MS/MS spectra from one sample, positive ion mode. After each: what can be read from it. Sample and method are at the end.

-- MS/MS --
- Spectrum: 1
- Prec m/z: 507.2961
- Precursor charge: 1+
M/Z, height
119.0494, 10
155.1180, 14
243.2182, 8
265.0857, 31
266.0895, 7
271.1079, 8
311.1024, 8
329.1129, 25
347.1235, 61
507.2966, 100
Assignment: Small ions: 155.1180 C8H15N2O+. Elutes at 138 s.

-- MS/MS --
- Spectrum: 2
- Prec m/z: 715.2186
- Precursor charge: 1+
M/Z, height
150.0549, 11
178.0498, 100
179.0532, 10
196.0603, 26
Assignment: Main product ions: 196.0603 C9H10NO4+, 178.0498 C9H8NO3+, 150.0549 C8H8NO2+. Tentative composition C30H39N2O18+. Estimated probability 0.84. Elutes at 120 s.

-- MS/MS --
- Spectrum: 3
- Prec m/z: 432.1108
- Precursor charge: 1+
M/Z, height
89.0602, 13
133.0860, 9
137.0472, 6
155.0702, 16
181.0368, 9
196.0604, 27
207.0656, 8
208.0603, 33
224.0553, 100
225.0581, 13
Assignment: Small ions: 133.0860 C6H13O3+, 89.0602 C4H9O2+. Elutes at 132 s.

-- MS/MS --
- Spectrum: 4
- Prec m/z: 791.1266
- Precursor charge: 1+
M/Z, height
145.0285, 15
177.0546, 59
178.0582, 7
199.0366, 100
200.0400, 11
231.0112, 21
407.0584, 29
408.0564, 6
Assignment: Fragment formulas: 199.0366 C10H8NaO3+, 177.0546 C10H9O3+. Tentative composition C32H32NaO22+. Estimated probability 0.80. Elutes at 127 s.
Candidates for C16H16O11 [2M+Na]+, with the chance of each: 2-Feruloylhydroxycitric acid, COc1cc(C=CC(=O)OC(C(=O)O)C(O)(CC(=O)O)C(=O)O)ccc1O: 30% | something else: 70%

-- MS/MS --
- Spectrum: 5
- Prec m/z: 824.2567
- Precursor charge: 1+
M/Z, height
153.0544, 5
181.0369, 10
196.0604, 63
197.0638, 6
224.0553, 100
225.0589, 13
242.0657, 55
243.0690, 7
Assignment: Ion C32H46N3O22+, likely [2M+NH4]+ of C16H21NO11; structure open. This ion alone may not settle the call. Estimated probability 0.84. Elutes at 124 s.

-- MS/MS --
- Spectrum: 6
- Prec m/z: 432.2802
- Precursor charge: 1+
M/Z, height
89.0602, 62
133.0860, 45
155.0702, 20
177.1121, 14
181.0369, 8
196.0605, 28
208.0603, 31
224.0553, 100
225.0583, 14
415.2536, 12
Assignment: Losses from the precursor: NH3 to 415.2536. Main product ions: 196.0605 C9H10NO4+, 155.0702 C8H11O3+, 133.0860 C6H13O3+, 89.0602 C4H9O2+. Tentative composition C18H42NO10+. Estimated probability 0.57. Elutes at 129 s.

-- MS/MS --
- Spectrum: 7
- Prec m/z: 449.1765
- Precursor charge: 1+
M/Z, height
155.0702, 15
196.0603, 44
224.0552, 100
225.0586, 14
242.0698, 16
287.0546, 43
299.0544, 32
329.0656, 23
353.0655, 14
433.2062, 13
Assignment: Main product ions: 287.0546 C15H11O6+, 224.0552 C10H10NO5+, 196.0603 C9H10NO4+, 155.0702 C8H11O3+. Ion C18H29N2O11+, likely [M+NH4]+ of C18H25NO11; structure open. Estimated probability 0.79. Elutes at 122 s.

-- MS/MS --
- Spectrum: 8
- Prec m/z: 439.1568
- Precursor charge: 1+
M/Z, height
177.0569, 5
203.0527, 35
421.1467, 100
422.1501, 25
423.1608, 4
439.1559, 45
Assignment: Losses from the precursor: H2O to 421.1467. Main product ions: 421.1467 C19H26NaO9+, 203.0527 C6H12NaO6+. Tentative composition C19H28NaO10+. Estimated probability 0.65. Elutes at 126 s.

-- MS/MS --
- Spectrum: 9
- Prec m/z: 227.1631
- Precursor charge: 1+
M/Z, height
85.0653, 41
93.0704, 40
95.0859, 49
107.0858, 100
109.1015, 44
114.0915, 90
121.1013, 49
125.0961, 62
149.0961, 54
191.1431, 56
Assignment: Losses from the precursor: 2 H2O to 191.1431. Ion C13H23O3+, likely [M+H]+ of C13H22O3; structure open. A better scan would help confirm this. Estimated probability 0.87. Elutes at 142 s.

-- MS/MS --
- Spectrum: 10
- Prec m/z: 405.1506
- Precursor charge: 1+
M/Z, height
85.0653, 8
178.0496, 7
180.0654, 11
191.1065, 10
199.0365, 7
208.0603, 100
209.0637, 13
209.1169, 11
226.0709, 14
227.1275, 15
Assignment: Peaks explained: 227.1275 C12H19O4+, 208.0603 C10H10NO4+. Tentative composition C16H25N2O10+. Estimated probability 0.57. Elutes at 121 s.
Candidates for C16H21NO10 [M+NH4]+, with the chance of each: COc1ccc2c(c1OC)OC(OC1OC(CO)C(O)C(O)C1O)C(=O)N2: 38% | CON1C(=O)C(OC2OC(CO)C(O)C(O)C2O)Oc2cc(CO)ccc21: 5% | something else: 57%

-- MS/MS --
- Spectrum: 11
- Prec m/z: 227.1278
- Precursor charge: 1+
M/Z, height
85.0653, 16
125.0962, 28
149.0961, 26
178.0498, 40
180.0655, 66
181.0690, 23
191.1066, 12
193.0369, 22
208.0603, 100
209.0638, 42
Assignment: Losses from the precursor: 2 H2O to 191.1066. Ion C12H19O4+, likely [M+H]+ of C12H18O4; structure open. Much of the strong signal is not assigned to this ion. Elutes at 118 s.

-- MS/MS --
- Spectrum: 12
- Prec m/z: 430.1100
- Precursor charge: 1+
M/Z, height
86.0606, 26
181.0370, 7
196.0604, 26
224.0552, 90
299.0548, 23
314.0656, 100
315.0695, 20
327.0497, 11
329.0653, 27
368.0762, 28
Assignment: Small ions: 86.0606 C4H8NO+. Formula candidates: C17H24N3O6S2+ 0.28. Elutes at 134 s.

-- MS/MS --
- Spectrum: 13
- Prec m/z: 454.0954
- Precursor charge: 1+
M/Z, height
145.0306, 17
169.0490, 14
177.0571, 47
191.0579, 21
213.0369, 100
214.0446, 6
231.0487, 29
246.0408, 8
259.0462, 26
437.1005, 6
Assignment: Ion C17H21NNaO12+, likely [M+Na]+ of C17H21NO12; structure open. This ion alone may not settle the call. Estimated probability 0.87. Elutes at 130 s.

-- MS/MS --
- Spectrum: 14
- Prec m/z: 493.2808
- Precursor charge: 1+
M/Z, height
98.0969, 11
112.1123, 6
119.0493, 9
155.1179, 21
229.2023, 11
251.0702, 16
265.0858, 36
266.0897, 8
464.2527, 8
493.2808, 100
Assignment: Fragments: 265.0858 C17H13O3+, 155.1179 C8H15N2O+. [M+H]+ of C28H36N4O4; a weak lead is O=C1C2c3cc(ccc3OC2c2ccc(O)cc2)C2CC(O)=NCCCN1CCCCNCCCN2 or something close to it. Estimated probability 0.52. Elutes at 117 s.
Candidates for C28H36N4O4 [M+H]+, with the chance of each: O=C1C2c3cc(ccc3OC2c2ccc(O)cc2)C2CC(O)=NCCCN1CCCCNCCCN2: 35% | O=C1CC2NCCCNCCCCN(CCCN1)C(=O)C=Cc1ccc(O)c(c1)Oc1ccc2cc1: 12% | O=C1CC2NCCCNCCCCN(CCCN1)C(=O)C1c3c(cccc32)OC1c1ccc(O)cc1: 11% | O=C1CC2NCCCCNCCCN(CCCN1)C(=O)C1c3cc2ccc3OC1c1ccc(O)cc1: 6% | something else: 36%

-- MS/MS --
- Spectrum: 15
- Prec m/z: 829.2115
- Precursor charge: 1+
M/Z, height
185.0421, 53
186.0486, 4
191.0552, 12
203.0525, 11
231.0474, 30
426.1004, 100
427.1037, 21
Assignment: Assigned ions: 426.1004 C16H21NNaO11+, 231.0474 C7H12NaO7+, 191.0552 C7H11O6+, 185.0421 C6H10NaO5+. Tentative composition C32H42N2NaO22+. Class: Organooxygen compounds. Estimated probability 0.54. Elutes at 124 s.

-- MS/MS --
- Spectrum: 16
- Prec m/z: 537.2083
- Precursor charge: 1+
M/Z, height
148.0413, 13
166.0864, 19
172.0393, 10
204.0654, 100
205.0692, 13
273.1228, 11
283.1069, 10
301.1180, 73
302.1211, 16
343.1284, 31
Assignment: Main product ions: 343.1284 C18H19N2O5+, 301.1180 C16H17N2O4+, 204.0654 C11H10NO3+. Tentative composition C25H33N2O11+. Estimated probability 0.70. Elutes at 142 s.

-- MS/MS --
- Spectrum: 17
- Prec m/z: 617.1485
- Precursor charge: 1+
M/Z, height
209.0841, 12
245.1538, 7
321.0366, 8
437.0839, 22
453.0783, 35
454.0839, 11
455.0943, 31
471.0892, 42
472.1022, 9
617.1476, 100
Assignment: Losses from the precursor: C6H12O6 to 437.0839. Assigned ions: 471.0892 C21H20NaO11+, 453.0783 C21H18NaO10+. [M+Na]+ of C27H30O15; probably 2''-O-rhamnosylisoorietin, CC1OC(OC2C(c3c(O)cc4oc(-c5ccc(O)c(O)c5)cc(=O)c4c3O)OC(CO)C(O)C2O)C(O)C(O)C1O or a near isomer. Estimated probability 0.89. Elutes at 136 s.

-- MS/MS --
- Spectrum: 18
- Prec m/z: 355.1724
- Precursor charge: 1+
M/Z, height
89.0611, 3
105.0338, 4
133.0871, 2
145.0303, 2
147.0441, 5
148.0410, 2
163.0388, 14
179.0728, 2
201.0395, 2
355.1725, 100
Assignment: Main product ions: 201.0395 C8H9O6+, 163.0388 C9H7O3+, 147.0441 C9H7O2+, 105.0338 C7H5O+. Ion C16H28NaO7+, likely [M+Na]+ of C16H28O7; structure open. Estimated probability 0.83. Elutes at 132 s.

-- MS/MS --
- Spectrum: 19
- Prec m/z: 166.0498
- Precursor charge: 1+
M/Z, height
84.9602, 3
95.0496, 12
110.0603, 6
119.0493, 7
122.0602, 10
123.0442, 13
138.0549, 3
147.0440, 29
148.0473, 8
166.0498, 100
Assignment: Losses from the precursor: CO to 138.0549, HNCO to 123.0442, CO2 to 122.0602. Composition C8H8NO3+; not identified further. Possibly formed in the source. Elutes at 120 s.

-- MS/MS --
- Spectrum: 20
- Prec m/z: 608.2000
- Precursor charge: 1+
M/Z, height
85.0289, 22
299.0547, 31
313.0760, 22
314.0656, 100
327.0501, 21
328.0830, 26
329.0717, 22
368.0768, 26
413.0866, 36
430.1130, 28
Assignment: Ion C28H34NO14+, likely [M+H]+ of C28H33NO14; structure open. A better scan would help confirm this. Estimated probability 0.76. Elutes at 140 s.

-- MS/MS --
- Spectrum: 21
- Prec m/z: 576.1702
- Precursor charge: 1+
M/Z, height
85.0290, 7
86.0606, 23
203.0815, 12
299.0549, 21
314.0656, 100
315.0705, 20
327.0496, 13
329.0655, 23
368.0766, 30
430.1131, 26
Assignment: Losses from the precursor: C6H10O4 to 430.1131. Small ions: 86.0606 C4H8NO+, 85.0290 C4H5O2+. Elutes at 126 s.

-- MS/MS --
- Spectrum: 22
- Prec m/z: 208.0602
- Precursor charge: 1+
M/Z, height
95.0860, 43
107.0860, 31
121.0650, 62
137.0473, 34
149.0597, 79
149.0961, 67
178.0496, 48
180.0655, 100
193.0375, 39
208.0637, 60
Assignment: Losses from the precursor: CO to 180.0655, CH2O to 178.0496. Small ions: 121.0650 C8H9O+. Elutes at 135 s.

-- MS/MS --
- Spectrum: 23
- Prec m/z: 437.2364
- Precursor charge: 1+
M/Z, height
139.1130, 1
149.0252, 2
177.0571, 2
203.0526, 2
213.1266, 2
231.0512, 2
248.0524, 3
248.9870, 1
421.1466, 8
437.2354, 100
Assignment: Composition C18H38NaO10+; not identified further. This ion alone may not settle the call. Elutes at 128 s.

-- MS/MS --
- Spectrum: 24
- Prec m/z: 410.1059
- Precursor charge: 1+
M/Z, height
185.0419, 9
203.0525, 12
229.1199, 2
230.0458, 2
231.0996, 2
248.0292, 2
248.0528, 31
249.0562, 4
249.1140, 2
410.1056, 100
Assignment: Losses from the precursor: C6H10O5 to 248.0528. Main product ions: 248.0528 C10H11NNaO5+, 231.0996 C12H16NaO3+, 229.1199 C13H18NaO2+, 203.0525 C6H12NaO6+, 185.0419 C6H10NaO5+. Tentative composition C16H21NNaO10+. Possibly formed in the source. Estimated probability 0.84. Elutes at 117 s.

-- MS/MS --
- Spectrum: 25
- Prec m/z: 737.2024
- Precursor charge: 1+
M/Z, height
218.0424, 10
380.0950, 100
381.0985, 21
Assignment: Fragment formulas: 380.0950 C15H19NNaO9+, 218.0424 C9H9NNaO4+. Tentative composition C30H38N2NaO18+. Estimated probability 0.66. Elutes at 118 s.

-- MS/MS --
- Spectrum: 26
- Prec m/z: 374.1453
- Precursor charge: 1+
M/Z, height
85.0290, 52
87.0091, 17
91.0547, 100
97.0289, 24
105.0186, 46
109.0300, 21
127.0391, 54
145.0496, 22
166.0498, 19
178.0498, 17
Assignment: Fragments: 145.0496 C6H9O4+, 127.0391 C6H7O3+, 105.0186 C3H5O4+, 97.0289 C5H5O2+, 91.0547 C7H7+, 85.0290 C4H5O2+. [M+NH4]+ of C16H20O9; a weak lead is O=C(O)CC(=O)OCC1OC(OCc2ccccc2)C(O)C(O)C1O or something close to it. Estimated probability 0.54. Elutes at 141 s.
Candidates for C16H20O9 [M+NH4]+, with the chance of each: O=C(O)CC(=O)OCC1OC(OCc2ccccc2)C(O)C(O)C1O: 54% | something else: 46%

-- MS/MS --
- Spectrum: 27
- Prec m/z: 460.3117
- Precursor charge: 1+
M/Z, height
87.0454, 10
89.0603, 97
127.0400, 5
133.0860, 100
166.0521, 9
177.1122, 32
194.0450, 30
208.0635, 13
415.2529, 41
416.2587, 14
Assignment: Peaks explained: 415.2529 C18H39O10+, 177.1122 C8H17O4+, 133.0860 C6H13O3+, 89.0603 C4H9O2+. Tentatively PEG-10EO, CCOCCOCCOCCOCCOCCOCCOCCOCCOCCO (C20H42O10, [M+NH4]+). Class: Organooxygen compounds. Estimated probability 0.53. Elutes at 130 s.
Candidates for C20H42O10 [M+NH4]+, with the chance of each: PEG-10EO, CCOCCOCCOCCOCCOCCOCCOCCOCCOCCO: 53% | something else: 47%

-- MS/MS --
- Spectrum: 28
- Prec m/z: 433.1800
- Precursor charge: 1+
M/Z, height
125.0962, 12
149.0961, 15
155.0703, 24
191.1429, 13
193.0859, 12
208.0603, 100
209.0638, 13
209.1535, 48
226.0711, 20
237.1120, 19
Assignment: Small ions: 149.0961 C10H13O+, 125.0962 C8H13O+. Formula candidates: C22H29N2O5S+ 0.25. Elutes at 118 s.

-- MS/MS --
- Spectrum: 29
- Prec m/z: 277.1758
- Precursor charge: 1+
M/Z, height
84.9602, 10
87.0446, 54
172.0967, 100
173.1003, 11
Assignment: Fragments: 172.0967 C8H14NO3+, 87.0446 C4H7O2+. Tentative composition C12H25N2O5+. Estimated probability 0.90. Elutes at 131 s.

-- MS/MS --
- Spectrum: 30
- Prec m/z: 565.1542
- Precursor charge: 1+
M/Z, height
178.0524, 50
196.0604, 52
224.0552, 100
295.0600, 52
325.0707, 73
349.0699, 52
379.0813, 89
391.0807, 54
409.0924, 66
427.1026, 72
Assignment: Fragment formulas: 427.1026 C22H19O9+, 325.0707 C18H13O6+, 295.0600 C17H11O5+. Composition C26H29O14+; not identified further. Elutes at 121 s.

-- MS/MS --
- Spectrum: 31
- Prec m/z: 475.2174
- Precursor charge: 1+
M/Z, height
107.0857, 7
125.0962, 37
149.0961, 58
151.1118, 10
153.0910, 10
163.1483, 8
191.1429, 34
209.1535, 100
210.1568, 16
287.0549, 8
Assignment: Losses from the precursor: C12H20O10 to 151.1118. Fragments: 209.1535 C13H21O2+, 149.0961 C10H13O+. Ion C22H35O11+, likely [M+H]+ of C22H34O11; structure open. Estimated probability 0.82. Elutes at 144 s.

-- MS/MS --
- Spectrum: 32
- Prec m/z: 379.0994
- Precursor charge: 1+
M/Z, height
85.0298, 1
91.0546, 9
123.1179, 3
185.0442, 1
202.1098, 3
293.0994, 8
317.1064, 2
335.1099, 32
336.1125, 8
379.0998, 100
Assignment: Losses from the precursor: CO2 to 335.1099, C3H2O3 to 293.0994. Peaks explained: 335.1099 C15H20NaO7+, 293.0994 C13H18NaO6+, 123.1179 C9H15+, 91.0546 C7H7+. [M+Na]+ of C16H20O9; a weak lead is O=C(O)CC(=O)OCC1OC(OCc2ccccc2)C(O)C(O)C1O or something close to it. Estimated probability 0.64. Elutes at 144 s.
Candidates for C16H20O9 [M+Na]+, with the chance of each: O=C(O)CC(=O)OCC1OC(OCc2ccccc2)C(O)C(O)C1O: 64% | Cc1ccc(OC2OC(COC(=O)CC(=O)O)C(O)C(O)C2O)cc1 (in silico): 3% | something else: 33%

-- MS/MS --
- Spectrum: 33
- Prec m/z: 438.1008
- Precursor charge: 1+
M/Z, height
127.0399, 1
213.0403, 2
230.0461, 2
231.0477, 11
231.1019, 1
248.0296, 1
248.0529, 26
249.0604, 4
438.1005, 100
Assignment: Ion C17H21NNaO11+, likely [M+Na]+ of C17H21NO11; structure open. This ion alone may not settle the call. Estimated probability 0.87. Elutes at 138 s.

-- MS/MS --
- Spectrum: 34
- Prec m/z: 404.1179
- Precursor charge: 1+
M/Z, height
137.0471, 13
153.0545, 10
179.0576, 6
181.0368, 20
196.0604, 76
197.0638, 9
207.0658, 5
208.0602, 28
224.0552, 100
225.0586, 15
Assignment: Losses from the precursor: C6H12O6 to 224.0552. Fragment formulas: 224.0552 C10H10NO5+, 196.0604 C9H10NO4+. [M+H]+ of C16H21NO11; a weak lead is COc1ccc2c(c1OC)OC(OC1OC(CO)C(O)C(O)C1O)C(=O)N2O or something close to it. Estimated probability 0.57. Elutes at 124 s.
Candidates for C16H21NO11 [M+H]+, with the chance of each: COc1ccc2c(c1OC)OC(OC1OC(CO)C(O)C(O)C1O)C(=O)N2O: 57% | COc1cc2c(cc1OC)N(O)C(=O)C(OC1OC(CO)C(O)C(O)C1O)O2 (in silico): 3% | something else: 40%

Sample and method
Organism: Zea mays
Acquired on: Q-Exactive
Study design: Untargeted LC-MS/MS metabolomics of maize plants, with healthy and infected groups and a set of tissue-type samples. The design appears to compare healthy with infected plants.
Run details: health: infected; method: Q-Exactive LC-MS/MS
Data set: 3D-Maize I
Keywords: Maize, Metabolomics, LC-MS/MS
Repository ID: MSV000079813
